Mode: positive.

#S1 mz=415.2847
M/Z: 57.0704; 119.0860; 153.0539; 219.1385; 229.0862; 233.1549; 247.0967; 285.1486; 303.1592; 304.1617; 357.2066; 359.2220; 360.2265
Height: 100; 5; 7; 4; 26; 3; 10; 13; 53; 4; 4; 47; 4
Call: Tentative composition C26H39O4+. Class: Benzene and substituted derivatives. Estimated probability 0.66. RT 5.8 min.
Fragment ions: 57.0704 C4H9+; 119.0860 C9H11+; 153.0539 C8H9O3+; 229.0862 C14H13O3+; 247.0967 C14H15O4+; 285.1486 C18H21O3+; 303.1592 C18H23O4+; 359.2220 C22H31O4+

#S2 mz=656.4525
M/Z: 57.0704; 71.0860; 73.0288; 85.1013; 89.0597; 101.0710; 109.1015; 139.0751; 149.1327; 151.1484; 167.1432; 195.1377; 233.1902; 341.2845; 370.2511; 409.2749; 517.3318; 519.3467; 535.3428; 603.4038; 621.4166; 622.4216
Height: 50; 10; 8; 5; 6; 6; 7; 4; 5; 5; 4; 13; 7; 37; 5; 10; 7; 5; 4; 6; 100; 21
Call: Mass differences fit H2O + NH3 to 621.4166. Small ions: 149.1327 C11H17+, 109.1015 C8H13+, 101.0710 C4H9N2O+, 89.0597 C4H9O2+, 73.0288 C3H5O2+, 71.0860 C5H11+, 57.0704 C4H9+. No confident formula. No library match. RT 5.7 min.

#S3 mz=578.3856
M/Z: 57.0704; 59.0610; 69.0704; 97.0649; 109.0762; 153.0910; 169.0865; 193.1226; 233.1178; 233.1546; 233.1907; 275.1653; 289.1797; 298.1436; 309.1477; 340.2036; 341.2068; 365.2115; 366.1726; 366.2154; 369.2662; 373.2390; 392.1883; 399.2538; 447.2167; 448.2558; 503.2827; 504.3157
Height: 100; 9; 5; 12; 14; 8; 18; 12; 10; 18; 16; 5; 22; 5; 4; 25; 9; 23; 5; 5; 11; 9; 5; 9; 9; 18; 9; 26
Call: Small ions: 109.0762 C6H9N2+, 69.0704 C5H9+, 59.0610 C2H7N2+, 57.0704 C4H9+. No confident formula. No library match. RT 5.7 min.

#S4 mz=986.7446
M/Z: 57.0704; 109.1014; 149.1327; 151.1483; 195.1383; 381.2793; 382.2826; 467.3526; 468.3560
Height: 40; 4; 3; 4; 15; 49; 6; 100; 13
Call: Tentative composition C62H100NO8+. This ion alone may not settle the call. Estimated probability 0.66. RT 5.9 min.
Fragment ions: 57.0704 C4H9+; 109.1014 C8H13+; 195.1383 C12H19O2+; 381.2793 C26H37O2+; 467.3526 C31H47O3+

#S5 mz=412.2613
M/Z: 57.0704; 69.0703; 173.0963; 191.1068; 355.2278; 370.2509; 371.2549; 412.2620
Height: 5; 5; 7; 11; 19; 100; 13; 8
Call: Mass differences fit C2H2O to 370.2509. Small ions: 69.0703 C5H9+. Tentative formulas, best first: C22H39NO4P+ (score 0.22, explains 76%). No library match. RT 5.7 min.

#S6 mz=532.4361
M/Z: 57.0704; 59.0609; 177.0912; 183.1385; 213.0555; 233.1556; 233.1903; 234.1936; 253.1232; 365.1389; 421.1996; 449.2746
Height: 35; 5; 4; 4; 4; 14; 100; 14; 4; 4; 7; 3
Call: Small ions: 59.0609 C2H7N2+, 57.0704 C4H9+. No confident formula. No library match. RT 5.6 min.

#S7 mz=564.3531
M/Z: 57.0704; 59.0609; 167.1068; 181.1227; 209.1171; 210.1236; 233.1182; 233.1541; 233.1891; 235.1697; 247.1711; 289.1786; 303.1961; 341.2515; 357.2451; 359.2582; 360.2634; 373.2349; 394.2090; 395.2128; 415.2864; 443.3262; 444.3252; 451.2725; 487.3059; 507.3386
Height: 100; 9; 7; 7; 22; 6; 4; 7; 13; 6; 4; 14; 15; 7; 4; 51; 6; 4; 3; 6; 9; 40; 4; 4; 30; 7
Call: Tentative composition C31H50NO8+. Estimated probability 0.52. RT 5.9 min.
Fragment ions: 57.0704 C4H9+; 167.1068 C10H15O2+; 181.1227 C11H17O2+; 209.1171 C12H17O3+; 233.1182 C14H17O3+; 233.1541 C15H21O2+; 233.1891 C16H25O+; 235.1697 C15H23O2+; 289.1786 C18H25O3+; 303.1961 C19H27O3+; 359.2582 C23H35O3+; 415.2864 C26H39O4+; 487.3059 C29H43O6+

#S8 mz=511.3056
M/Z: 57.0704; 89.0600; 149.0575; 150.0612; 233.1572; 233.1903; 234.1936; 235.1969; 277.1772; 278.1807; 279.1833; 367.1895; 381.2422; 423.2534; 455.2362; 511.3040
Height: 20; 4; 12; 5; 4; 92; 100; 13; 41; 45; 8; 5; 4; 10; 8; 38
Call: Tentative composition C29H44NaO6+. This ion alone may not settle the call. Estimated probability 0.86. RT 5.7 min.
Fragment ions: 57.0704 C4H9+; 149.0575 C7H10NaO2+; 233.1903 C16H25O+; 277.1772 C15H26NaO3+; 367.1895 C21H28NaO4+; 511.3040 C29H44NaO6+ precursor

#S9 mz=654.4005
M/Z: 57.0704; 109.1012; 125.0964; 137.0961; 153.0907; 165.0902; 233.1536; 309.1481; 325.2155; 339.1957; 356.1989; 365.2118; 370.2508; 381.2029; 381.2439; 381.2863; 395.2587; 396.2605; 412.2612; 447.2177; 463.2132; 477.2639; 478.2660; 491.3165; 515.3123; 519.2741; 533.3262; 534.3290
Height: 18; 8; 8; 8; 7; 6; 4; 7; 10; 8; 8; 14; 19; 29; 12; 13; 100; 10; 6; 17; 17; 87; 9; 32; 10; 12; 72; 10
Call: Small ions: 109.1012 C8H13+, 57.0704 C4H9+. No confident formula. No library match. RT 5.7 min.

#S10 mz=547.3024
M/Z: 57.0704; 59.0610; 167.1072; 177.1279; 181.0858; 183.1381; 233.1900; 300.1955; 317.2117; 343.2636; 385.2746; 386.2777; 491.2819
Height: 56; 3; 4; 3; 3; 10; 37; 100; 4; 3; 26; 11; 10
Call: Small ions: 57.0704 C4H9+. Tentative formulas, best first: C29H43N2O8+ (score 0.14, explains 95%). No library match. RT 5.8 min.

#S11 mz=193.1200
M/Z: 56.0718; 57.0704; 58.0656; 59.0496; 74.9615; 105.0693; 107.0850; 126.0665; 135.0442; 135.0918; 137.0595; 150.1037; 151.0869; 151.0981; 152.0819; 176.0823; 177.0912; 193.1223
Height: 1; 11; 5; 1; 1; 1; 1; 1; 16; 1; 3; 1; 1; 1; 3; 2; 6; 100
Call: C12H17O2+; most likely C12H16O2 as [M+H]+. No structure assigned. Estimated probability 0.80. RT 5.9 min.
Fragment ions: 57.0704 C4H9+; 59.0496 C3H7O+; 105.0693 C8H9+; 107.0850 C8H11+; 135.0442 C8H7O2+; 137.0595 C8H9O2+; 177.0912 C11H13O2+; 193.1223 C12H17O2+ precursor

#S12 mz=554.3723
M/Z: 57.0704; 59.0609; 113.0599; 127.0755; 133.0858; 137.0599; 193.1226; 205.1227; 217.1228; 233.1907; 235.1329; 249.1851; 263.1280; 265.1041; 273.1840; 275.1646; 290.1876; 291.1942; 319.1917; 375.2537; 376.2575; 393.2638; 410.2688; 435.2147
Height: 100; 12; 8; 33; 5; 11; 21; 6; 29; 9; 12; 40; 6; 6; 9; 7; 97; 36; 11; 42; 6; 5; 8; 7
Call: Small ions: 59.0609 C2H7N2+, 57.0704 C4H9+. No confident formula. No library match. RT 5.8 min.

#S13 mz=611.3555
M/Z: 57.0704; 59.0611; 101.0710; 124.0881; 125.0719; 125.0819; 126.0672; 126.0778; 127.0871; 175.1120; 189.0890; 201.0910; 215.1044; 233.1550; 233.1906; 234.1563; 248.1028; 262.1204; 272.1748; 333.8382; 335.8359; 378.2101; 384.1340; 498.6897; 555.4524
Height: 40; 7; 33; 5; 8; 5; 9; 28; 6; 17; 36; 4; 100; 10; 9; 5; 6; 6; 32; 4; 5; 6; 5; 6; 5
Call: Small ions: 127.0871 C6H11N2O+, 125.0819 C5H9N4+, 125.0719 C6H9N2O+, 101.0710 C4H9N2O+, 59.0611 C2H7N2+, 57.0704 C4H9+. No confident formula. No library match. RT 5.9 min.

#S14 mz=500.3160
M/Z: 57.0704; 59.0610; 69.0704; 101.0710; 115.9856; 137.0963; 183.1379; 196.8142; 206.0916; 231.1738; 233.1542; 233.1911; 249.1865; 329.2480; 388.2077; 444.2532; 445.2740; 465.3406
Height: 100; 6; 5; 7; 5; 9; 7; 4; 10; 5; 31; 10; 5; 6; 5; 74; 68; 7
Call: Mass differences fit C4H8 to 444.2532. Small ions: 101.0710 C4H9N2O+, 69.0704 C5H9+, 59.0610 C2H7N2+, 57.0704 C4H9+. Tentative formulas, best first: C25H46N3O5S+ (score 0.08, explains 93%). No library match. RT 5.7 min.

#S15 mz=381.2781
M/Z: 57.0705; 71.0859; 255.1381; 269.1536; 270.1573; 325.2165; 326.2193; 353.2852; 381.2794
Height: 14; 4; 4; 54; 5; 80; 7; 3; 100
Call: Mass differences fit C4H8 to 325.2165. Tentative formulas, best first: C26H37O2+ (score 0.80, explains 85%). Assuming C26H37O2+: fragments: 325.2165 C22H29O2+, 269.1536 C18H21O2+, 255.1381 C17H19O2+, 71.0859 C5H11+, 57.0705 C4H9+. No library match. RT 5.9 min.

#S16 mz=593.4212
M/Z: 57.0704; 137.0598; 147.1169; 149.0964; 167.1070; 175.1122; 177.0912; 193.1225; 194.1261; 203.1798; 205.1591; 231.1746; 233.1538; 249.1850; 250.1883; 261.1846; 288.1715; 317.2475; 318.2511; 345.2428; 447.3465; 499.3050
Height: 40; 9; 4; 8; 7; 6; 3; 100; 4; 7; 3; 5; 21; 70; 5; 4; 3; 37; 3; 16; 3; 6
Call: Small ions: 57.0704 C4H9+. Tentative formulas, best first: C38H57O5+ (score 0.30, explains 88%). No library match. RT 5.8 min.

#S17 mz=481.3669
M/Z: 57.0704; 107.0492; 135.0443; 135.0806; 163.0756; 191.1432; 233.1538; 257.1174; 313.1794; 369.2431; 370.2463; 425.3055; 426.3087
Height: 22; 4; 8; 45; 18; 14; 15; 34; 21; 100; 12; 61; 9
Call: Tentative composition C32H49O3+. Estimated probability 0.69. RT 5.9 min.
Fragment ions: 57.0704 C4H9+; 135.0443 C8H7O2+; 135.0806 C9H11O+; 163.0756 C10H11O2+; 191.1432 C13H19O+; 233.1538 C15H21O2+; 257.1174 C16H17O3+; 313.1794 C20H25O3+; 369.2431 C24H33O3+; 425.3055 C28H41O3+

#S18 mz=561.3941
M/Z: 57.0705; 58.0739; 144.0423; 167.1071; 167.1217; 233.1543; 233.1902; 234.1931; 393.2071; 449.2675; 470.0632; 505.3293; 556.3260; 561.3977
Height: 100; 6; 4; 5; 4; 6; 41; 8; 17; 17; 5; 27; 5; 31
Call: Small ions: 57.0705 C4H9+. Tentative formulas, best first: C37H53O4+ (score 0.39, explains 76%). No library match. RT 5.9 min.

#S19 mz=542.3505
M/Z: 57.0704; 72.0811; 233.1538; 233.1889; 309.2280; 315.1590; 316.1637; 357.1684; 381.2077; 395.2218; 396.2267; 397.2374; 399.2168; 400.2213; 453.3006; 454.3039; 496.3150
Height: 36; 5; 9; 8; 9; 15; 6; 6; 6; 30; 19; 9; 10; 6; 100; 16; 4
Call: Small ions: 72.0811 C4H10N+, 57.0704 C4H9+. No confident formula. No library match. RT 5.8 min.

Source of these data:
Source given for the study: environmental samples
Acquired on: Q Exactive
Preparation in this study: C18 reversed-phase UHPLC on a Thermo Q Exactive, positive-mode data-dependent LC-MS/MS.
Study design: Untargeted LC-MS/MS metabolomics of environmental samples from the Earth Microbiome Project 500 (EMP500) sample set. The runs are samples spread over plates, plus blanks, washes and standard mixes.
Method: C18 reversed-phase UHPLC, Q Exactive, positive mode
Dataset: EMP 500 Metabolomics
